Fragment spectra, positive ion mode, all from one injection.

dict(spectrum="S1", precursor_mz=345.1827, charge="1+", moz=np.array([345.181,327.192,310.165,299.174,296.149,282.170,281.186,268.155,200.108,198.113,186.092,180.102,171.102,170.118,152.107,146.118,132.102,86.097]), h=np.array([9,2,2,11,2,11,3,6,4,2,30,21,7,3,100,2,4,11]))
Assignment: C19H25N2O4+; most likely C19H24N2O4 as [M+H]+. No structure assigned. Class: Carboxylic acids and derivatives. It comes off at 5.1 min.
Annotated peaks: 86.097 = C5H12N+; 132.102 = C6H14NO2+; 152.107 = C9H14NO+; 171.102 = C9H15O3+; 180.102 = C10H14NO2+; 186.092 = C12H12NO+; 200.108 = C13H14NO+; 268.155 = C14H22NO4+ loss of C5H3N; 299.174 = C18H23N2O2+ loss of CH2O2; 345.181 = precursor

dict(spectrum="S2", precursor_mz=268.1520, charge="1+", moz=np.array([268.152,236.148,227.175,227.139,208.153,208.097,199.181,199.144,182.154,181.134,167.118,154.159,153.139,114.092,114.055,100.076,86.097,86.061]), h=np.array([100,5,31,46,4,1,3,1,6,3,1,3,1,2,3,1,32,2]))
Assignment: Small ions: 154.159 C10H20N+, 114.055 C5H8NO2+, 86.097 C5H12N+, 86.061 C4H8NO+. Often a marker: 86.097 (leucine or isoleucine immonium); isomers are possible. No formula scored well. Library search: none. It comes off at 5.1 min.

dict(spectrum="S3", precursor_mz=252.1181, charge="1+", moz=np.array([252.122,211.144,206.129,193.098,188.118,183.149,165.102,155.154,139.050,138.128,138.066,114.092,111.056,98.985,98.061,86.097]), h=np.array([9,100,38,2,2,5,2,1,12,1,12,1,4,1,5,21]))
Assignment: Small ions: 138.066 C6H8N3O+, 86.097 C5H12N+. Often a marker: 86.097 (leucine or isoleucine immonium); isomers are possible. No formula scored well. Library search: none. It comes off at 5.1 min.

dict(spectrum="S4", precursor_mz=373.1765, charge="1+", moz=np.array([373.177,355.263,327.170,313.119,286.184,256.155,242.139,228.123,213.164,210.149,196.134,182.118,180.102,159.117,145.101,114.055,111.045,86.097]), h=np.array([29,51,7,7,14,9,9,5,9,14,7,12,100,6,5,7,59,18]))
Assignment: C20H25N2O5+; most likely C20H24N2O5 as [M+H]+. No structure assigned. It comes off at 5.1 min.
Annotated peaks: 86.097 = C5H12N+; 111.045 = C6H7O2+; 114.055 = C5H8NO2+; 145.101 = C11H13+; 159.117 = C12H15+; 180.102 = C10H14NO2+; 182.118 = C10H16NO2+; 196.134 = C11H18NO2+; 210.149 = C12H20NO2+; 213.164 = C16H21+; 228.123 = C11H18NO4+; 242.139 = C12H20NO4+; 313.119 = C17H17N2O4+ loss of C3H8O; 327.170 = C19H23N2O3+ loss of CH2O2; 373.177 = precursor

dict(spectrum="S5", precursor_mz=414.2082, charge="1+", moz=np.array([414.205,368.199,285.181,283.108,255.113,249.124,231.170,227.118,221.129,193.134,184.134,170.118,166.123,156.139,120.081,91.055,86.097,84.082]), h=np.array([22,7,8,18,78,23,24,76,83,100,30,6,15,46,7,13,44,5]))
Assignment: Small ions: 170.118 C9H16NO2+, 166.123 C10H16NO+, 156.139 C9H18NO+, 120.081 C8H10N+, 91.055 C7H7+, 86.097 C5H12N+, 84.082 C5H10N+. Often a marker: 86.097 (leucine or isoleucine immonium); isomers are possible. No formula scored well. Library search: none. It comes off at 5.1 min.

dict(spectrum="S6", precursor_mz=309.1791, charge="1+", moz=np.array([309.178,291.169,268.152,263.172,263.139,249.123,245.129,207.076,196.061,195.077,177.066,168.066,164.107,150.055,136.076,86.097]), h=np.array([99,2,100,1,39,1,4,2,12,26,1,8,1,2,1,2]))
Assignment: Best ion formula, uncertain: C14H26N2NaO4+. It comes off at 5.1 min.
Annotated peaks: 168.066 = C8H10NO3+; 268.152 = C12H23NNaO4+ loss of C2H3N; 309.178 = precursor

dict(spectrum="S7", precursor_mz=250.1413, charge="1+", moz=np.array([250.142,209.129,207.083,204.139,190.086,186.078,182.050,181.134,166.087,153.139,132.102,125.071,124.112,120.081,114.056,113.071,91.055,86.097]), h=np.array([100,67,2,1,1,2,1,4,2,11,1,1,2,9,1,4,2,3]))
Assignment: Best ion formula, uncertain: C12H21NNaO3+. Another ion of the same compound would help confirm this. It comes off at 5.2 min.

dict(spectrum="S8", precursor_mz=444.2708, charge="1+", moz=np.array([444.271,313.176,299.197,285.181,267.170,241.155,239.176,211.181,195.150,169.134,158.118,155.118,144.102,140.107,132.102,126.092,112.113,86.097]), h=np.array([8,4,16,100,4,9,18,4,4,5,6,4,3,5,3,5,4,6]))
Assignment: C21H38N3O7+; most likely C21H37N3O7 as [M+H]+. No structure assigned. Class: Carboxylic acids and derivatives. It comes off at 5.2 min.
Annotated peaks: 86.097 = C5H12N+; 126.092 = C7H12NO+; 140.107 = C8H14NO+; 158.118 = C8H16NO2+; 169.134 = C9H17N2O+; 195.150 = C11H19N2O+; 239.176 = C13H23N2O2+; 241.155 = C12H21N2O3+; 285.181 = C14H25N2O4+; 299.197 = C15H27N2O4+; 313.176 = C15H25N2O5+; 444.271 = precursor

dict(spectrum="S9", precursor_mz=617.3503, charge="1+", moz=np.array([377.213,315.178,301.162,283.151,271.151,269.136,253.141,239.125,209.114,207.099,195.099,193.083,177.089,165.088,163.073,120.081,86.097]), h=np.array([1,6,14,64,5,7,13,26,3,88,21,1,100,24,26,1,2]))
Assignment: Best ion formula, uncertain: C23H45N12O8+. It comes off at 5.2 min.
Annotated peaks: 163.073 = C6H7N6+; 165.088 = C6H9N6+; 177.089 = C7H9N6+; 195.099 = C7H11N6O+; 207.099 = C8H11N6O+; 253.141 = C10H17N6O2+
Possible structures for C23H44N12O8 [M+H]+ (probability): COCN(COC)c1nc(NCNc2nc(N(COC)COC)nc(N(COC)COC)n2)nc(N(COC)COC)n1 (0.21); other (0.79)

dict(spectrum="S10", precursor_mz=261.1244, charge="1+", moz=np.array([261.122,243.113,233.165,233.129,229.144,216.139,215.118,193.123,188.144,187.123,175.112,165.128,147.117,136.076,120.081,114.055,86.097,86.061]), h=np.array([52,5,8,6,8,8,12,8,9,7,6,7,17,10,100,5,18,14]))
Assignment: Mass differences fit CH2O2 to 215.118. Candidate ion formulas, none certain: C14H17N2O3+ (score 0.84, explains 82%). Assuming C14H17N2O3+: fragment formulas: 243.113 C14H15N2O2+, 233.129 C13H17N2O2+, 215.118 C13H15N2O+, 193.123 C12H17O2+, 187.123 C12H15N2+, 175.112 C12H15O+, 165.128 C11H17O+, 147.117 C11H15+, 136.076 C8H10NO+, 120.081 C8H10N+, 114.055 C5H8NO2+, 86.097 C5H12N+, 86.061 C4H8NO+. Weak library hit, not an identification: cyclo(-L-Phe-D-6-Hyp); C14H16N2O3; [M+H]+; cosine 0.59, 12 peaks. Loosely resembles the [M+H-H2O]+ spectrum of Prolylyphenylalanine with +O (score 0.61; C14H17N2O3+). It comes off at 5.2 min.

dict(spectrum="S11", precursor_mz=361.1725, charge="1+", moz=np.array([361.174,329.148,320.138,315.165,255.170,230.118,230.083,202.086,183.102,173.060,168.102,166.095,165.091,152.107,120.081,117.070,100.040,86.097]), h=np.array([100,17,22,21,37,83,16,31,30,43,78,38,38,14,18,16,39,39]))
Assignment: Best ion formula, uncertain: C17H26N2NaO5+. Another ion of the same compound would help confirm this. It comes off at 5.2 min.
Annotated peaks: 86.097 = C5H12N+; 100.040 = C4H6NO2+; 117.070 = C9H9+; 120.081 = C8H10N+; 152.107 = C9H14NO+; 165.091 = C10H13O2+; 168.102 = C9H14NO2+; 173.060 = C11H9O2+; 183.102 = C10H15O3+; 202.086 = C12H12NO2+; 230.118 = C14H16NO2+; 255.170 = C13H23N2O3+; 329.148 = C16H22N2NaO4+ loss of CH4O; 361.174 = precursor

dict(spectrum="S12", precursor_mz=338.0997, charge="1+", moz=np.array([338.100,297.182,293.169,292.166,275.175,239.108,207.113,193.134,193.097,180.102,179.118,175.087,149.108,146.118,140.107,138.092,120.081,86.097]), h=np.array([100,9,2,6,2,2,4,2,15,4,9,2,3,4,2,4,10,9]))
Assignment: Best ion formula, uncertain: C17H17NNaO5+. Another ion of the same compound would help confirm this. It comes off at 5.2 min.

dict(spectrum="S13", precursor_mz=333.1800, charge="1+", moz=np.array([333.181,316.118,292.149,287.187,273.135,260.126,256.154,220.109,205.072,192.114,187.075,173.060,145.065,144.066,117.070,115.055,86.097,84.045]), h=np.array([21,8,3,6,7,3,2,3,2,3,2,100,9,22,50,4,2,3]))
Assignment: Best ion formula, uncertain: C16H26N2NaO4+. Another ion of the same compound would help confirm this. It comes off at 5.2 min.
Annotated peaks: 117.070 = C9H9+; 144.066 = C6H10NO3+; 145.065 = C10H9O+; 173.060 = C11H9O2+; 333.181 = precursor

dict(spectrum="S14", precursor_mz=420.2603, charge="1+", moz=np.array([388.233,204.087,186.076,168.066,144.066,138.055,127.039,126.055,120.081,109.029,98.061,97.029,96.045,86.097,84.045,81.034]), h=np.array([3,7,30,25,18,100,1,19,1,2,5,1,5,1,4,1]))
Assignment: C20H38NO8+; most likely C20H37NO8 as [M+H]+. No structure assigned. It comes off at 5.3 min.
Annotated peaks: 96.045 = C5H6NO+; 98.061 = C5H8NO+; 126.055 = C6H8NO2+; 138.055 = C7H8NO2+; 144.066 = C6H10NO3+; 168.066 = C8H10NO3+; 186.076 = C8H12NO4+; 204.087 = C8H14NO5+
Possible structures for C20H37NO8 [M+H]+ (probability): CC(=O)N(C(=O)CCCCCCCCCCCO)C1C(O)OC(CO)C(O)C1O (in silico) (0.12); CC(=O)NC1C(OCCCCCCCCCCCC(=O)O)OC(CO)C(O)C1O (in silico) (0.03); other (0.85)

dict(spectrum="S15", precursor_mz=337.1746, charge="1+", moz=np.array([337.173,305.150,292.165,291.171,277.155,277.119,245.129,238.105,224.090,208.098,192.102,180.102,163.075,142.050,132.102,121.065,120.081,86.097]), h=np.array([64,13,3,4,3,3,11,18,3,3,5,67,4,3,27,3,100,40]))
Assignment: C15H26N2NaO5+; most likely C15H26N2O5 as [M+Na]+. No structure assigned. Class: Carboxylic acids and derivatives. A better scan would help confirm this. It comes off at 5.3 min.
Annotated peaks: 86.097 = C5H12N+; 120.081 = C8H10N+; 132.102 = C6H14NO2+; 163.075 = C10H11O2+; 180.102 = C10H14NO2+; 192.102 = C11H14NO2+; 238.105 = C10H17NNaO4+ loss of C5H9NO; 245.129 = C14H17N2O2+ loss of CH9NaO3; 337.173 = precursor

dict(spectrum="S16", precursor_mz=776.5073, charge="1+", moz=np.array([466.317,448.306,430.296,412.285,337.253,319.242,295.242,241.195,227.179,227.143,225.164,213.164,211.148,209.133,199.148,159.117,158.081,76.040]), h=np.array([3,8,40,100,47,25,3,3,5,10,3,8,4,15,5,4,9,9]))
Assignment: Small ions: 158.081 C7H12NO3+, 76.040 C2H6NO2+. No formula scored well. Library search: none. It comes off at 5.4 min.

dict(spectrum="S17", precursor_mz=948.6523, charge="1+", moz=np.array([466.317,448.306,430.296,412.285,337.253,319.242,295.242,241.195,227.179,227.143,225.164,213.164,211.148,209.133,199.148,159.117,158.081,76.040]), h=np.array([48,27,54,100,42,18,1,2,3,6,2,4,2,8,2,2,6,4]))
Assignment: Tentatively glycocholic acid, CC(CCC(=O)NCC(=O)O)C1CCC2C3C(O)CC4CC(O)CCC4(C)C3CC(O)C12C (C26H43NO6, [2M+NH4]+). Class: Steroids and steroid derivatives. Another ion of the same compound would help confirm this. It comes off at 5.4 min.
Annotated peaks: 76.040 = C2H6NO2+; 158.081 = C7H12NO3+; 209.133 = C16H17+; 213.164 = C16H21+; 227.143 = C16H19O+; 319.242 = C24H31+; 337.253 = C24H33O+; 412.285 = C26H38NO3+; 430.296 = C26H40NO4+; 448.306 = C26H42NO5+; 466.317 = C26H44NO6+

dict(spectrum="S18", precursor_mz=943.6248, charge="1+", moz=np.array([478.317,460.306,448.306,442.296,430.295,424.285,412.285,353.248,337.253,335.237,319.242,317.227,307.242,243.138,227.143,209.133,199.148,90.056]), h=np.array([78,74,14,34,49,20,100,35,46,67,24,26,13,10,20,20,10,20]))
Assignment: Small ions: 90.056 C3H8NO2+. No formula scored well. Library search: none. It comes off at 5.4 min.

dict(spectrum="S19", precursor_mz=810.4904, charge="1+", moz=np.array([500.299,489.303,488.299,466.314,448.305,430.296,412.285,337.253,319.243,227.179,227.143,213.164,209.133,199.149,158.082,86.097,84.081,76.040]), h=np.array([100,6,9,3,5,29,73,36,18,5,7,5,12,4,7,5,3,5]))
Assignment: Small ions: 158.082 C7H12NO3+, 86.097 C5H12N+. No formula scored well. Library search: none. It comes off at 5.4 min.

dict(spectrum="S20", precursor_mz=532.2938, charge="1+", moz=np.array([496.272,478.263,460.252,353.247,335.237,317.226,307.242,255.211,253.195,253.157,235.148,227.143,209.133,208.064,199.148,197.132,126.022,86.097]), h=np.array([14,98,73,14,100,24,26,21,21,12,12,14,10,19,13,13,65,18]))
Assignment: C26H46NO8S+; most likely C26H45NO8S as [M+H]+. No structure assigned. Class: Steroids and steroid derivatives. It comes off at 5.4 min.
Annotated peaks: 86.097 = C5H12N+; 126.022 = C2H8NO3S+; 197.132 = C15H17+; 199.148 = C15H19+; 208.064 = C7H14NO4S+; 209.133 = C16H17+; 227.143 = C16H19O+; 235.148 = C18H19+; 253.195 = C19H25+; 255.211 = C19H27+; 307.242 = C23H31+; 317.226 = C24H29+; 335.237 = C24H31O+; 353.247 = C24H33O2+; 460.252 = C26H38NO4S+ loss of H8O4; 478.263 = C26H40NO5S+ loss of 3 H2O; 496.272 = C26H42NO6S+ loss of 2 H2O
Possible structures for C26H45NO8S [M+H]+ (probability): CC(CC(O)C(=O)NCCS(=O)(=O)O)C1CCC2C3C(O)CC4CC(O)CCC4(C)C3CC(O)C12C (0.45); CC(CC(O)C(=O)NCCS(=O)(=O)O)C1CC(O)C2C3C(O)CC4CC(O)CCC4(C)C3CCC12C (0.07); other (0.48)

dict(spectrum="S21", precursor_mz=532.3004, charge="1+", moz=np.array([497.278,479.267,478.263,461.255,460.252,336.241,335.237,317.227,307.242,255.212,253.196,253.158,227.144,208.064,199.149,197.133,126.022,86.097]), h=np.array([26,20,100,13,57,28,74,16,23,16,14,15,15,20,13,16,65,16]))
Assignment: Small ions: 86.097 C5H12N+. Often a marker: 86.097 (leucine or isoleucine immonium); isomers are possible. No formula scored well. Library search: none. It comes off at 5.4 min.

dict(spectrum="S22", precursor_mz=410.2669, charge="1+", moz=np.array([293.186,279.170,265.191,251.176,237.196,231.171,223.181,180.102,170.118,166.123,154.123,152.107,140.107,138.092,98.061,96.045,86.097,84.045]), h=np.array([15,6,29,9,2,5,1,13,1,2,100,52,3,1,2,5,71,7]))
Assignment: Best ion formula, uncertain: C21H36N3O5+. Another ion of the same compound would help confirm this. It comes off at 5.4 min.
Annotated peaks: 84.045 = C4H6NO+; 86.097 = C5H12N+; 96.045 = C5H6NO+; 152.107 = C9H14NO+; 154.123 = C9H16NO+; 180.102 = C10H14NO2+; 231.171 = C11H23N2O3+; 251.176 = C14H23N2O2+; 265.191 = C15H25N2O2+; 279.170 = C15H23N2O3+; 293.186 = C16H25N2O3+

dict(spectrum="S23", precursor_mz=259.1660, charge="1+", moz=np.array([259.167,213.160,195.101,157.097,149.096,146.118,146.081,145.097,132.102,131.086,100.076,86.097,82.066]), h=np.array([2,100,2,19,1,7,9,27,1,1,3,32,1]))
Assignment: Tentatively CC(C)CC(=NO)C(=O)NC(CC(C)C)C(=O)O or a related isomer (C12H22N2O4, [M+H]+). Class: Carboxylic acids and derivatives. It comes off at 5.4 min.
Annotated peaks: 86.097 = C5H12N+; 145.097 = C6H13N2O2+; 146.081 = C6H12NO3+; 146.118 = C7H16NO2+; 157.097 = C7H13N2O2+; 213.160 = C11H21N2O2+ loss of CH2O2; 259.167 = precursor
Possible structures for C12H22N2O4 [M+H]+ (probability): CC(C)CC(=NO)C(=O)NC(CC(C)C)C(=O)O (0.58); CCC(C)C(NC(=O)C(CC(C)C)=NO)C(=O)O (in silico) (0.04); other (0.38)

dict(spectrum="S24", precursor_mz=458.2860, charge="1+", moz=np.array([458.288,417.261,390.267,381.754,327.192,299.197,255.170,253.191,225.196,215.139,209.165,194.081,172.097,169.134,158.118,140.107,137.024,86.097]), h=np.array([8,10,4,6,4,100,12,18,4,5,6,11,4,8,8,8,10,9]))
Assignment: C22H40N3O7+; most likely C22H39N3O7 as [M+H]+. No structure assigned. Class: Carboxylic acids and derivatives. It comes off at 5.5 min.
Annotated peaks: 86.097 = C5H12N+; 137.024 = C7H5O3+; 140.107 = C8H14NO+; 158.118 = C8H16NO2+; 169.134 = C9H17N2O+; 172.097 = C8H14NO3+; 194.081 = C10H12NO3+; 209.165 = C12H21N2O+; 215.139 = C10H19N2O3+; 225.196 = C13H25N2O+; 253.191 = C14H25N2O2+; 255.170 = C13H23N2O3+; 299.197 = C15H27N2O4+; 327.192 = C16H27N2O5+; 417.261 = C20H37N2O7+ loss of C2H3N; 458.288 = precursor

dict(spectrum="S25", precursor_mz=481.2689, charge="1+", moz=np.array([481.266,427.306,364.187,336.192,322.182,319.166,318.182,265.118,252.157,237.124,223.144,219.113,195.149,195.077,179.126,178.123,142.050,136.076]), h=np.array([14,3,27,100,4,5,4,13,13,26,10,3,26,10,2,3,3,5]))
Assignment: C23H37N4O7+; most likely C23H36N4O7 as [M+H]+. No structure assigned. It comes off at 5.5 min.
Annotated peaks: 136.076 = C8H10NO+; 195.077 = C9H11N2O3+; 195.149 = C11H19N2O+; 223.144 = C12H19N2O2+; 237.124 = C12H17N2O3+; 265.118 = C13H17N2O4+; 319.166 = C17H23N2O4+; 336.192 = C17H26N3O4+; 364.187 = C18H26N3O5+; 481.266 = precursor

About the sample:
Organism or sample type: Alteromonas
MS platform: Q Exactive
Extract: PPL SPE, acidified to pH 2
Medium: iron-supplemented medium
Genotype: wild type
Study: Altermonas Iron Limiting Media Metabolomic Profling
